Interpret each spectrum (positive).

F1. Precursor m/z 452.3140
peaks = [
    (95.087, 11, "C7H11+"),
    (109.102, 13, "C8H13+"),
    (110.073, 34, "C5H8N3+"),
    (133.102, 8, "C10H13+"),
    (156.079, 32),
    (165.092, 10, "C10H13O2+"),
    (211.144, 10, "C11H19N2O2+"),
    (220.170, 13, "C14H22NO+"),
    (231.047, 17),
    (283.203, 16, "C15H27N2O3+"),
    (284.208, 9),
    (406.306, 31),
    (408.322, 8),
    (452.316, 100, "C24H42N3O5+ precursor")
]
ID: C24H42N3O5+; most likely C24H41N3O5 as [M+H]+. No structure assigned. This scan alone may not settle the call. It comes off at 270 s.
Ranked candidates for C24H41N3O5 [M+H]+: O=C(O)CCCCCCCCCCCCCCCCC(=O)NC(Cc1cnc[nH]1)C(=O)O (in silico): 0.11; none of these: 0.89

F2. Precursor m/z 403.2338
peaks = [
    (251.182, 4),
    (331.211, 100, "C15H32NaO6+"),
    (332.215, 19),
    (403.232, 72, "C18H36NaO8+ precursor")
]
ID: C18H36NaO8+; most likely C18H36O8 as [M+Na]+. No structure assigned. It comes off at 260 s.
Ranked candidates for C18H36O8 [M+Na]+: CC(O)COC(C)COC(C)COC(C)COC(C)COCCC(=O)O: 0.30; CCC(C)COCCOCCOCCOCCOCCOCCC(=O)O: 0.12; CC(O)COC(C)COC(C)COC(C)COC(C)COC(C)C(=O)O (in silico): 0.03; none of these: 0.55

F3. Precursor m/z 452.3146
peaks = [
    (110.073, 50, "C5H8N3+"),
    (137.061, 55, "C8H9O2+"),
    (145.104, 25),
    (156.077, 46, "C6H10N3O2+"),
    (159.117, 28),
    (171.119, 25, "C13H15+"),
    (199.147, 27, "C10H19N2O2+"),
    (253.197, 50),
    (255.211, 25, "C19H27+"),
    (271.207, 39, "C19H27O+"),
    (395.294, 37, "C22H39N2O4+"),
    (396.299, 24, "C22H40N2O4+•"),
    (450.295, 29),
    (452.315, 100, "C24H42N3O5+ precursor")
]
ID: Tentative composition C24H42N3O5+. This scan alone may not settle the call. It comes off at 267 s.

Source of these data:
Source: Mus musculus
MS platform: maXis
Preparation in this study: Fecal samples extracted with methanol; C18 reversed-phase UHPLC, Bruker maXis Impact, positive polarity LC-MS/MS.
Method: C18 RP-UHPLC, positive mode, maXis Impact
Material: feces
Extract: methanol
Title: SEED Mouse Fecal
